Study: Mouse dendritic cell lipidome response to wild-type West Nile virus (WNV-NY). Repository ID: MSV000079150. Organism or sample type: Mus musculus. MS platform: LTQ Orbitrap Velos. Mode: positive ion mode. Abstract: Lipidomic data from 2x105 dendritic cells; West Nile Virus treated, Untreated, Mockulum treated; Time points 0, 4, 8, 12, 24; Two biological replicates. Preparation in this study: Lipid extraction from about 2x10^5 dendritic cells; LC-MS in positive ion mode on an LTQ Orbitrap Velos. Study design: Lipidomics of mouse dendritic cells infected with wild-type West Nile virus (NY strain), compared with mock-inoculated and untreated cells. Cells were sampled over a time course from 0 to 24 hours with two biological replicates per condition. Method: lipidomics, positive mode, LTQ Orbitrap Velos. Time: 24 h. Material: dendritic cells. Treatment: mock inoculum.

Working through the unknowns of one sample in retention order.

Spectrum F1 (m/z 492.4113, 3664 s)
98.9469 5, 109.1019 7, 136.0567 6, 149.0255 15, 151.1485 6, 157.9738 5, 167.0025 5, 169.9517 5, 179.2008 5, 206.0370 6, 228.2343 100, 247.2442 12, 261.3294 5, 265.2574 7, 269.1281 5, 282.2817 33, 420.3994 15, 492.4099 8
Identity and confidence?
Small ions: 109.1019 C8H13+. Ranked ion formulas (unconfirmed): C30H54NO4+, score 0.23; C27H58NO4S+, score 0.10.

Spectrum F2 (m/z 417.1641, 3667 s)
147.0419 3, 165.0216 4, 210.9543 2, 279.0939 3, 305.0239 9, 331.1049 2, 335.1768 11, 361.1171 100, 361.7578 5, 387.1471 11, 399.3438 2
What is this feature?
Ion formula C19H31O6P2+; adduct and structure open. A better scan would help confirm this. Much of the strong signal is not assigned to this ion.

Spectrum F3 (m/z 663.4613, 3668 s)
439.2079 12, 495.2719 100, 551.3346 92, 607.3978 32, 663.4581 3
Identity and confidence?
[M+H]+ of C42H63O4P, probably Tris(2,4-di-tert-butylphenyl)phosphate, CC(C)(C)c1ccc(OP(=O)(Oc2ccc(C(C)(C)C)cc2C(C)(C)C)Oc2ccc(C(C)(C)C)cc2C(C)(C)C)c(C(C)(C)C)c1.
Possible structures for C42H63O4P [M+H]+ (probability): Tris(2,4-di-tert-butylphenyl)phosphate, CC(C)(C)c1ccc(OP(=O)(Oc2ccc(C(C)(C)C)cc2C(C)(C)C)Oc2ccc(C(C)(C)C)cc2C(C)(C)C)c(C(C)(C)C)c1 0.80; tris(3,5-ditert-butylphenyl) phosphate, CC(C)(C)c1cc(OP(=O)(Oc2cc(C(C)(C)C)cc(C(C)(C)C)c2)Oc2cc(C(C)(C)C)cc(C(C)(C)C)c2)cc(C(C)(C)C)c1 0.04; something else 0.16
Assigned peaks: 439.2079 C26H32O4P+; 495.2719 C30H40O4P+; 551.3346 C34H48O4P+; 607.3978 C38H56O4P+; 663.4581 C42H64O4P+ (precursor)

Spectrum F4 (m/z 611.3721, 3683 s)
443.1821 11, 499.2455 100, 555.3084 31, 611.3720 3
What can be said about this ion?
Ion formula probably C40H52O3P+.
Possible structures for C40H51O3P [M+H]+ (probability): CC(C)(C)c1ccc(OP(Oc2ccc(-c3ccccc3)cc2)Oc2ccc(C(C)(C)C)cc2C(C)(C)C)c(C(C)(C)C)c1 (in silico) 0.10; something else 0.90
Assigned peaks: 443.1821 C28H28O3P+; 499.2455 C32H36O3P+; 555.3084 C36H44O3P+; 611.3720 C40H52O3P+ (precursor)

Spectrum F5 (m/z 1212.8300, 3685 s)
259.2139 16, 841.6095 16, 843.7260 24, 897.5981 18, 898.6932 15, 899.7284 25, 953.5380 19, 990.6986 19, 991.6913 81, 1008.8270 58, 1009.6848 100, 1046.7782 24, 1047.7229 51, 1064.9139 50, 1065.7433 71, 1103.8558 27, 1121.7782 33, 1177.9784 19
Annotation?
Ion formula probably C61H109N11NaO12+. The selected precursor is its M+2 isotope peak.

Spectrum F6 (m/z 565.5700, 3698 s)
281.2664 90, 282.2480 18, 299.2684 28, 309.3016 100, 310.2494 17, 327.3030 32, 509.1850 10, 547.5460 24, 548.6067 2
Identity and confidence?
Ion formula C36H73N2O2+; adduct and structure open. A better scan would help confirm this.

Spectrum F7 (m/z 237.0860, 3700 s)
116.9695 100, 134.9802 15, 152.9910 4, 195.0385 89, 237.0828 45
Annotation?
Likely calcium adduct ion: CaC8H21O3S+.

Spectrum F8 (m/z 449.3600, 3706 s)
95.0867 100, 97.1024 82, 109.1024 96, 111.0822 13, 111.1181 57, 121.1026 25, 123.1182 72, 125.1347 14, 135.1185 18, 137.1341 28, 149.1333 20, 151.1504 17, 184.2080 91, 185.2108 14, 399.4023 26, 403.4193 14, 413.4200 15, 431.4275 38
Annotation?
Small ions: 151.1504 C11H19+, 137.1341 C10H17+, 135.1185 C10H15+, 125.1347 C9H17+, 123.1182 C9H15+, 121.1026 C9H13+, 111.1181 C8H15+, 111.0822 C7H11O+, 109.1024 C8H13+, 97.1024 C7H13+, 95.0867 C7H11+. Ranked ion formulas (unconfirmed): C27H49N2OS+, score 0.11.

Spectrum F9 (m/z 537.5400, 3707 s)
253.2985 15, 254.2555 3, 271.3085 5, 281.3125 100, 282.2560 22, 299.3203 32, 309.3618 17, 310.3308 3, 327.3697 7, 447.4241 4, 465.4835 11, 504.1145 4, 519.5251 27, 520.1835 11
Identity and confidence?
Ion formula C34H69N2O2+; adduct and structure open. A better scan would help confirm this. Much of the strong signal is not assigned to this ion.

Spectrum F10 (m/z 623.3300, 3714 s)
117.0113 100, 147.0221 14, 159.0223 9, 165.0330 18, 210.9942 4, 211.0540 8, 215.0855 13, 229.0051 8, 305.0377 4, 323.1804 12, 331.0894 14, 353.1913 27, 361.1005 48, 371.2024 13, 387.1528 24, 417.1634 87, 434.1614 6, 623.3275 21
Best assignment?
Ranked ion formulas (unconfirmed): C33H53O7P2+, score 0.31.

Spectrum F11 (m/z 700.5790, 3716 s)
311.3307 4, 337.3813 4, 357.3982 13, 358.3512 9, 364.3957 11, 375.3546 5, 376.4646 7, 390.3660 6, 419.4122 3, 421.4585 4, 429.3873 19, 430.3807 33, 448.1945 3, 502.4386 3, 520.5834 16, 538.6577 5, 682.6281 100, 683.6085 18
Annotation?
Ion formula C40H78NO8+; adduct and structure open. A better scan would help confirm this. Much of the strong signal is not assigned to this ion.

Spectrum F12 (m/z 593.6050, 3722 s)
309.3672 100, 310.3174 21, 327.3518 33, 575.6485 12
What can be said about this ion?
Ion formula C38H77N2O2+; adduct and structure open. A better scan would help confirm this. Much of the strong signal is not assigned to this ion.

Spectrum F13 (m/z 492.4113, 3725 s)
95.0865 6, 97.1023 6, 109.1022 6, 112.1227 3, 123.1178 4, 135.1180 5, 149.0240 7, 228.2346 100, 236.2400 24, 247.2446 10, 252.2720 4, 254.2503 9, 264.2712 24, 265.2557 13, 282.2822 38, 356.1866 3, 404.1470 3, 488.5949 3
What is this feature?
Small ions: 135.1180 C10H15+, 109.1022 C8H13+, 97.1023 C7H13+, 95.0865 C7H11+. Ranked ion formulas (unconfirmed): C30H54NO4+, score 0.38.

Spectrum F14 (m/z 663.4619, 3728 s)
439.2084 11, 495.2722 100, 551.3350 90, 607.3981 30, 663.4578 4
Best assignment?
[M+H]+ of C42H63O4P, probably Tris(2,4-di-tert-butylphenyl)phosphate, CC(C)(C)c1ccc(OP(=O)(Oc2ccc(C(C)(C)C)cc2C(C)(C)C)Oc2ccc(C(C)(C)C)cc2C(C)(C)C)c(C(C)(C)C)c1. Class: Organic phosphoric acids and derivatives.
Possible structures for C42H63O4P [M+H]+ (probability): Tris(2,4-di-tert-butylphenyl)phosphate, CC(C)(C)c1ccc(OP(=O)(Oc2ccc(C(C)(C)C)cc2C(C)(C)C)Oc2ccc(C(C)(C)C)cc2C(C)(C)C)c(C(C)(C)C)c1 0.80; tris(3,5-ditert-butylphenyl) phosphate, CC(C)(C)c1cc(OP(=O)(Oc2cc(C(C)(C)C)cc(C(C)(C)C)c2)Oc2cc(C(C)(C)C)cc(C(C)(C)C)c2)cc(C(C)(C)C)c1 0.04; something else 0.16
Assigned peaks: 439.2084 C26H32O4P+; 495.2722 C30H40O4P+; 551.3350 C34H48O4P+; 607.3981 C38H56O4P+; 663.4578 C42H64O4P+ (precursor)

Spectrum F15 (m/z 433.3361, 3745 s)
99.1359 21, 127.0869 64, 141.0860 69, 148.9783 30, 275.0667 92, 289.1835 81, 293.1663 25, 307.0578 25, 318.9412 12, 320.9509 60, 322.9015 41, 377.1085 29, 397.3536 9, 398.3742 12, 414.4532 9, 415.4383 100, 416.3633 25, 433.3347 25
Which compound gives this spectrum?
Ion formula probably C27H45O4+. A better scan would help confirm this. Much of the strong signal is not assigned to this ion.

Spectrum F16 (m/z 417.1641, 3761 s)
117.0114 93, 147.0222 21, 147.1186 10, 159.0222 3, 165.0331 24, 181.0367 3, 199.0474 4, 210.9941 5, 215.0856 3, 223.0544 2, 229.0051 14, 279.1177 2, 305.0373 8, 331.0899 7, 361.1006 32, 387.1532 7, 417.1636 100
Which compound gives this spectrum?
Tentatively CC(C)(C)c1ccc(OP2OCC3(COP(O)OC3)CO2)c(C(C)(C)C)c1 or a related isomer (C19H30O6P2, [M+H]+).
Possible structures for C19H30O6P2 [M+H]+ (probability): CC(C)(C)c1ccc(OP2OCC3(COP(O)OC3)CO2)c(C(C)(C)C)c1 0.35; CC(C)(C)c1cccc(C(C)(C)C)c1OP1OCC2(COP(O)OC2)CO1 (in silico) 0.03; something else 0.62
Assigned peaks: 147.0222 C5H8O3P+; 147.1186 C11H15+; 210.9941 C5H9O5P2+; 229.0051 C5H11O6P2+; 305.0373 C11H15O6P2+; 331.0899 C14H21O5P2+; 361.1006 C15H23O6P2+; 387.1532 C18H29O5P2+; 417.1636 C19H31O6P2+ (precursor)

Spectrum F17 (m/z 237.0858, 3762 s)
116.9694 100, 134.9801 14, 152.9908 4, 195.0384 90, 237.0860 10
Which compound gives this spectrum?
Likely calcium adduct ion: CaC8H21O3S+.

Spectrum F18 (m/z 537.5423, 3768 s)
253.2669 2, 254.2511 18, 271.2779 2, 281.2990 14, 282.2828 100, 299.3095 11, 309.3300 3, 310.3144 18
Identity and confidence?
Ion C34H69N2O2+, likely [M+H]+ of C34H68N2O2; structure open.
Possible structures for C34H68N2O2 [M+H]+ (probability): N-[2-(hexadecanoylamino)ethyl]hexadecanamide, CCCCCCCCCCCCCCCC(=O)NCCNC(=O)CCCCCCCCCCCCCCC 0.30; CCCCCCCCCCCCCCCCCC(=O)NCCNC(=O)CCCCCCCCCCCCC (in silico) 0.04; something else 0.66
Assigned peaks: 254.2511 C16H32NO+; 281.2990 C18H37N2+; 282.2828 C18H36NO+; 299.3095 C18H39N2O+; 310.3144 C20H40NO+

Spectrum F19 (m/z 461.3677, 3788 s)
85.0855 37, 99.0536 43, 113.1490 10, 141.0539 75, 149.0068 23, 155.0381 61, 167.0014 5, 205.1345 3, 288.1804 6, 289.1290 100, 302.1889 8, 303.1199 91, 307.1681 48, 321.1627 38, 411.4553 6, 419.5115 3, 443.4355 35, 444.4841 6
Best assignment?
Ion formula probably C29H49O4+. A better scan would help confirm this. Much of the strong signal is not assigned to this ion.

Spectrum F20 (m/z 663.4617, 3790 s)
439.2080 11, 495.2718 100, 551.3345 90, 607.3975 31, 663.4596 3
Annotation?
[M+H]+ of C42H63O4P, probably Tris(2,4-di-tert-butylphenyl)phosphate, CC(C)(C)c1ccc(OP(=O)(Oc2ccc(C(C)(C)C)cc2C(C)(C)C)Oc2ccc(C(C)(C)C)cc2C(C)(C)C)c(C(C)(C)C)c1.
Possible structures for C42H63O4P [M+H]+ (probability): Tris(2,4-di-tert-butylphenyl)phosphate, CC(C)(C)c1ccc(OP(=O)(Oc2ccc(C(C)(C)C)cc2C(C)(C)C)Oc2ccc(C(C)(C)C)cc2C(C)(C)C)c(C(C)(C)C)c1 0.80; tris(3,5-ditert-butylphenyl) phosphate, CC(C)(C)c1cc(OP(=O)(Oc2cc(C(C)(C)C)cc(C(C)(C)C)c2)Oc2cc(C(C)(C)C)cc(C(C)(C)C)c2)cc(C(C)(C)C)c1 0.04; something else 0.16
Assigned peaks: 439.2080 C26H32O4P+; 495.2718 C30H40O4P+; 551.3345 C34H48O4P+; 607.3975 C38H56O4P+; 663.4596 C42H64O4P+ (precursor)

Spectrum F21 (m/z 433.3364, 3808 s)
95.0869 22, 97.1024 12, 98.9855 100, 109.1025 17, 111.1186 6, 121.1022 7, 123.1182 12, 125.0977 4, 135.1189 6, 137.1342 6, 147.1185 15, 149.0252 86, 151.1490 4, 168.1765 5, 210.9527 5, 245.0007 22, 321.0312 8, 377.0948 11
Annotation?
Ion formula probably C27H45O4+.
Possible structures for C27H44O4 [M+H]+ (probability): 2-O-decyl 1-O-nonyl benzene-1,2-dicarboxylate, CCCCCCCCCCOC(=O)c1ccccc1C(=O)OCCCCCCCCC 0.16; something else 0.84
Assigned peaks: 95.0869 C7H11+; 97.1024 C7H13+; 109.1025 C8H13+; 111.1186 C8H15+; 121.1022 C9H13+; 123.1182 C9H15+; 125.0977 C8H13O+; 135.1189 C10H15+; 137.1342 C10H17+; 147.1185 C11H15+; 149.0252 C8H5O3+; 151.1490 C11H19+

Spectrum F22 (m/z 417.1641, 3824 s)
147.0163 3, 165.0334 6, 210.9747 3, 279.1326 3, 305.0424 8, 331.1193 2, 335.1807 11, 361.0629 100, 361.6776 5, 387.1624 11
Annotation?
Ion formula C19H31O6P2+; adduct and structure open. A better scan would help confirm this. Much of the strong signal is not assigned to this ion.

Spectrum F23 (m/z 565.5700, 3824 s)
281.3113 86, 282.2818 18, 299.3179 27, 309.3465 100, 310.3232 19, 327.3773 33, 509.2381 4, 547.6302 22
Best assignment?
Ion formula C36H73N2O2+; adduct and structure open. A better scan would help confirm this.

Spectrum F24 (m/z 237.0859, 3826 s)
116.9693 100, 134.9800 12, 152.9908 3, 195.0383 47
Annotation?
Likely calcium adduct ion: CaC8H21O3S+.

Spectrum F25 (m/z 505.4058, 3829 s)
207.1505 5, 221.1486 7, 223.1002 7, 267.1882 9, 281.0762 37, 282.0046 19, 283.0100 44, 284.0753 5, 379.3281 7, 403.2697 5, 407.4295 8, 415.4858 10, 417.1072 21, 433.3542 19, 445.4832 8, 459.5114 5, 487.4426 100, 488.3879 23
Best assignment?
Likely siloxane background ion. A better scan would help confirm this.
